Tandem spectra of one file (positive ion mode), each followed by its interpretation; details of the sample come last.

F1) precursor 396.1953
	55.0595  4
	56.0525  9
	57.0718  4
	61.0127  11
	72.0826  19
	84.0841  4
	104.0517  25
	110.0909  3
	120.0804  14 C8H10N+
	127.0861  4 C6H11N2O+
	129.0682  4
	129.1030  4 C6H13N2O+
	138.0561  7 C7H8NO2+
	149.0205  4
	157.0639  5
	158.0984  79
	166.0862  10 C9H12NO2+
	197.1359  3
	201.0628  3
	203.1223  100 C9H19N2OS+
	209.0846  4 C8H17O4S+
	215.0765  3
	223.0732  4 C10H11N2O4+
	223.0985  4 C12H15O4+
	231.1128  24 C13H15N2O2+
	231.1225  9
	239.0788  5
	253.1578  5
	265.1515  8
	265.1658  3
	279.1854  3
	281.0838  7 C14H17O4S+
	295.1618  8
	299.0926  15 C12H17N3O4S+•
	314.0762  3
	378.1596  8
Interpretation: [M+H]+ of C19H29N3O4S; probably Met-Val-Phe, CSCCC(N)C(=O)NC(C(=O)NC(Cc1ccccc1)C(=O)O)C(C)C or a near isomer. RT = 12.1 min.
Structure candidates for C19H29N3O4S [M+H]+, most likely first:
- Met-Val-Phe, CSCCC(N)C(=O)NC(C(=O)NC(Cc1ccccc1)C(=O)O)C(C)C: 0.72
- not listed: 0.28

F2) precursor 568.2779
	70.0662  28 C4H8N+
	110.0733  3
	116.0765  5
	120.0777  14 C3H10N3O2+
	120.0872  2
	181.0969  2
	183.1439  9
	211.1454  17 C11H19N2O2+
	213.0804  3
	213.1244  100 C10H17N2O3+
	217.1272  6
	217.1375  2
	225.0835  6 C5H13N4O6+
	229.0933  3
	245.1034  14
	245.1237  33 C9H17N4O4+
	273.1234  2
	273.1426  12 C7H21N4O7+
	328.1836  11
	344.1239  4 C17H18N3O5+
	358.1937  12 C23H24N3O+
	360.1408  3
	360.1894  14 C14H26N5O6+
	360.2039  12
	425.2138  6
	453.2109  14
	453.2303  12
	522.1856  5
	550.3031  3
Interpretation: Likely formula C29H37N5O7 ([M+H]+, ion C29H38N5O7+). A better scan would help confirm this. RT = 11.9 min.
Structure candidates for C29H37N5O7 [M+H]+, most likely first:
- O=C1CCC(C(=O)N2CCCC2C(=O)NC(Cc2ccccc2)C(=O)N2CCCC2C(=O)N2CCCC2C(=O)O)N1 (in silico): 0.14
- not listed: 0.86

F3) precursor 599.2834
	70.0676  20
	84.0459  4
	126.0554  4 C6H8NO2+
	129.0665  6 C5H9N2O2+
	166.0869  3
	167.0809  2
	167.1172  3
	195.1120  6
	212.1043  4 C9H14N3O3+
	213.1237  2
	217.1338  9 C13H17N2O+
	223.0712  2
	240.0985  11 C10H14N3O4+
	245.1277  3
	254.1129  3
	263.1389  100 C14H19N2O3+
	292.1282  6
	309.1534  4
	314.1862  5 C18H24N3O2+
	320.1243  3
	337.1511  17 C15H21N4O5+
	342.1807  3
	359.0432  3
	360.1917  89 C19H26N3O4+
	456.2211  2
	484.2195  5 C24H30N5O6+
	599.2817  20 precursor
Interpretation: Tentative composition C29H39N6O8+. RT = 12.0 min

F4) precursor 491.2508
	70.0665  8 C4H8N+
	72.0820  11 C4H10N+
	102.0536  3
	103.0510  3
	116.0731  24
	120.0810  56 C8H10N+
	136.0762  10 C8H10NO+
	156.0979  7
	172.1108  3
	183.1169  4 C14H15+
	186.0846  4
	186.0956  9
	213.1242  9 C10H17N2O3+
	215.1449  25 C15H19O+
	231.1215  8
	245.0587  7
	249.1198  96 C8H17N4O5+
	263.1461  27
	277.0919  5
	277.1227  100
	319.1159  8
	376.1917  50
	447.1253  9
	447.2208  9
	491.2475  32 precursor
Interpretation: Likely formula C24H34N4O7 ([M+H]+, ion C24H35N4O7+). Likely class: Carboxylic acids and derivatives. RT = 12.1 min

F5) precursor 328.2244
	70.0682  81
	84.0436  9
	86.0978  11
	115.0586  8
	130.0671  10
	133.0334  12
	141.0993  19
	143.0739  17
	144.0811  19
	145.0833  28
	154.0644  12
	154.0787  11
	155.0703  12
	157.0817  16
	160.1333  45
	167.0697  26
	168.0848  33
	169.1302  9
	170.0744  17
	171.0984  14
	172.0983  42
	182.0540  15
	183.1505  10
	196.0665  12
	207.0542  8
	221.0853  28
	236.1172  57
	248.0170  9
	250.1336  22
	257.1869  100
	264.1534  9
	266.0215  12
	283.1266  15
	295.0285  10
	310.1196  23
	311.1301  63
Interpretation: Tentative composition C16H30N3O4+. A better scan would help confirm this. RT = 12.1 min

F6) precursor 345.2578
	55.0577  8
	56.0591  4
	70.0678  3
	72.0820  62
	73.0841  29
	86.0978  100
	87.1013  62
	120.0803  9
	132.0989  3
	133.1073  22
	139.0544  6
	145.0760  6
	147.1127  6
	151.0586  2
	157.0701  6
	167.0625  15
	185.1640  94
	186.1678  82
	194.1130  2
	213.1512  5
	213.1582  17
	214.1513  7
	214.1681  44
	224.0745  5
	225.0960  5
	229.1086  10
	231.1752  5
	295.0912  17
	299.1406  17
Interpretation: Composition C17H34N3O4+; not identified further. What was isolated is the M+1 isotope of that ion. RT = 12.0 min

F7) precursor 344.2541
	55.0566  6
	72.0829  40
	86.0982  72
	132.1018  5 C6H14NO2+
	185.1642  100 C10H21N2O+
	213.1601  21 C11H21N2O2+
	231.1702  15 C11H23N2O3+
	327.0813  3
Interpretation: Tentatively Val-Leu-Ile, CCC(C)C(NC(=O)C(CC(C)C)NC(=O)C(N)C(C)C)C(=O)O or a related isomer (C17H33N3O4, [M+H]+). Likely class: Polypeptides. RT = 12.0 min.
Structure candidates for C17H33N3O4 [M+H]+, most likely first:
- Val-Ile-Ile, CCC(C)C(NC(=O)C(NC(=O)C(N)C(C)C)C(C)CC)C(=O)O: 0.06
- Val-Ile-Leu, CCC(C)C(NC(=O)C(N)C(C)C)C(=O)NC(CC(C)C)C(=O)O: 0.04
- Val-Leu-Ile, CCC(C)C(NC(=O)C(CC(C)C)NC(=O)C(N)C(C)C)C(=O)O: 0.03
- not listed: 0.87

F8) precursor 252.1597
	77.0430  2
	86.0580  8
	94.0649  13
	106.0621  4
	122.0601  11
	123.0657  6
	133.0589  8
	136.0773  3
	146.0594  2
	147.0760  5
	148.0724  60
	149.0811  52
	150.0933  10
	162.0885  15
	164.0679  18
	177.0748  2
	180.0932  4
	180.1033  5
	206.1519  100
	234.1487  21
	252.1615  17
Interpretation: Composition C14H22NO3+; not identified further. A better scan would help confirm this. RT = 12.1 min

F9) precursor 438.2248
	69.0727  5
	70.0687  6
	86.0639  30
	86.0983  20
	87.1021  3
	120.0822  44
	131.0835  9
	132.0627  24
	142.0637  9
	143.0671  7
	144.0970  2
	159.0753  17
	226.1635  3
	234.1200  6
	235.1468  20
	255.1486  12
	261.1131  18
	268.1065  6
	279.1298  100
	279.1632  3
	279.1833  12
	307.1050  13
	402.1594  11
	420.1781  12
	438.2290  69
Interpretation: Neutral losses: C8H13NO5 to 235.1468. Fragments with one fitting formula: 120.0822 C8H10N+. Commonly read as 120.0822 (phenylalanine immonium), though other structures fit. No confident formula. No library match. RT = 12.1 min

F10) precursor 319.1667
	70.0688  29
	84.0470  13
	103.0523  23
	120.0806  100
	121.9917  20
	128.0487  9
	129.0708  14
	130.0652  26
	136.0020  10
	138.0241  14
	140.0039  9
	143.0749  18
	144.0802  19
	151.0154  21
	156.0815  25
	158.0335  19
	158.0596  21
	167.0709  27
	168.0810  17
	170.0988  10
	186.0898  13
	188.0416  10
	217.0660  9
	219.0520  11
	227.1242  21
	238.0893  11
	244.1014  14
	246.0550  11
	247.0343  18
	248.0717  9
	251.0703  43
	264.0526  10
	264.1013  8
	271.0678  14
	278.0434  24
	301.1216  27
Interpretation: Fragments with one fitting formula: 156.0815 C11H10N+, 130.0652 C9H8N+, 129.0708 C10H9+, 120.0806 C8H10N+. Commonly read as 130.0652 (indole methylene), 120.0806 (phenylalanine immonium), though other structures fit. No confident formula. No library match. RT = 12.1 min

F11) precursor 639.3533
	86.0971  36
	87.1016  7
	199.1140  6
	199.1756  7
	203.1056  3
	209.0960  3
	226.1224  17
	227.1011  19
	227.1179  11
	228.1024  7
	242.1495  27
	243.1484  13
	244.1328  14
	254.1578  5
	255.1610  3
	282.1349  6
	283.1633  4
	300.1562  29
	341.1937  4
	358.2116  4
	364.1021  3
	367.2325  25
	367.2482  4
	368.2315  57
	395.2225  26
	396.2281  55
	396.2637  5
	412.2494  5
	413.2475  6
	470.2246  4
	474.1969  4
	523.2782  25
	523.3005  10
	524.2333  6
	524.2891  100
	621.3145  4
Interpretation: Likely formula C29H47N7O9 ([M+H]+, ion C29H48N7O9+). Likely class: Polypeptides. What was isolated is the M+1 isotope of that ion. RT = 12.0 min

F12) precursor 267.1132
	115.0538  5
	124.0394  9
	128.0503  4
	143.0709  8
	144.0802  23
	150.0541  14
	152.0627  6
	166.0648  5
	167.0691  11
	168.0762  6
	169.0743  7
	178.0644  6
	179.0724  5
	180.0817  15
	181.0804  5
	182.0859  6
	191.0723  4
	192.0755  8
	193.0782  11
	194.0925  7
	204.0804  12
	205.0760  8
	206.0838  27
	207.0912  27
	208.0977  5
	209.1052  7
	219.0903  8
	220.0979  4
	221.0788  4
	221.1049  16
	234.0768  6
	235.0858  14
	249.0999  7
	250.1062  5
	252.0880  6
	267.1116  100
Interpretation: Formula candidates: C16H15N2O2+, score 0.90. If right, neutral C16H14N2O2, [M+H]+. Under C16H15N2O2+: main product ions: 235.0858 C15H11N2O+, 207.0912 C14H11N2+, 205.0760 C14H9N2+, 204.0804 C15H10N+, 180.0817 C13H10N+, 178.0644 C13H8N+, 166.0648 C12H8N+, 144.0802 C10H10N+, 128.0503 C9H6N+, 124.0394 C6H6NO2+, 115.0538 C9H7+. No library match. RT = 12.1 min

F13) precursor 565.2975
	84.0471  2
	101.0709  4 C4H9N2O+
	116.0710  2
	163.0857  3
	181.0970  8 C9H13N2O2+
	191.0817  9 C10H11N2O2+
	197.1297  3
	207.0987  9
	208.1103  4
	209.0942  10
	214.1518  3
	242.1526  4
	319.1426  4
	320.1206  3
	337.1523  100 C15H21N4O5+
	422.2387  20
	450.2351  32 C21H32N5O6+
	565.2949  17 precursor
Interpretation: Likely formula C26H40N6O8 ([M+H]+, ion C26H41N6O8+). RT = 12.0 min.
Structure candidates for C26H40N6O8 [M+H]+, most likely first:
- CCC(C)C(NC(=O)C(CCC(N)=O)NC(=O)C1CCCN1C(=O)C1CCC(=O)N1)C(=O)N1CCCC1C(=O)O (in silico): 0.13
- CC(C)CC(NC(=O)C(CCC(N)=O)NC(=O)C1CCCN1C(=O)C1CCC(=O)N1)C(=O)N1CCCC1C(=O)O (in silico): 0.04
- not listed: 0.83

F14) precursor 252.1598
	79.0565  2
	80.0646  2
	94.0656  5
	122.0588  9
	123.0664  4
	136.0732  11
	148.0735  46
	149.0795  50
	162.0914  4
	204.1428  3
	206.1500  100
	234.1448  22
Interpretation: Composition C14H22NO3+; not identified further. A better scan would help confirm this. Much of the strong signal is not assigned to this ion. RT = 12.1 min

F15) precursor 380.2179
	56.0521  4
	74.0631  5
	84.0455  4
	86.0958  2
	91.0559  3
	101.0717  6 C4H9N2O+
	103.0547  4 C8H7+
	105.0730  3
	117.0607  3
	119.0707  2
	120.0811  57 C8H10N+
	130.0660  3
	132.0801  5 C9H10N+
	143.0728  4
	158.0959  17 C11H12N+
	160.0725  3
	160.1122  4 C11H14N+
	176.1068  20 C11H14NO+
	177.1018  11 C10H13N2O+
	186.0890  2
	221.1293  100 C12H17N2O2+
	249.1214  16
	279.1681  12
	291.1948  2
Interpretation: Tentatively Thr-Phe-Leu, CC(C)CC(NC(=O)C(Cc1ccccc1)NC(=O)C(N)C(C)O)C(=O)O or a related isomer (C19H29N3O5, [M+H]+). Likely class: Polypeptides. RT = 12.0 min.
Structure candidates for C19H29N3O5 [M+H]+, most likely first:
- Thr-Phe-Leu, CC(C)CC(NC(=O)C(Cc1ccccc1)NC(=O)C(N)C(C)O)C(=O)O: 0.22
- Thr-Phe-Ile, CCC(C)C(NC(=O)C(Cc1ccccc1)NC(=O)C(N)C(C)O)C(=O)O: 0.09
- not listed: 0.69

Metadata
Source given for the study: vinegar
MS platform: Agilent 5977B,  TripleTOF5600
Material: commercial vinegar
Title: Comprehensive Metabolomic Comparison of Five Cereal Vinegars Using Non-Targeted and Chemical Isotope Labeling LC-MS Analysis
Keywords: GC-MS, LC-MS
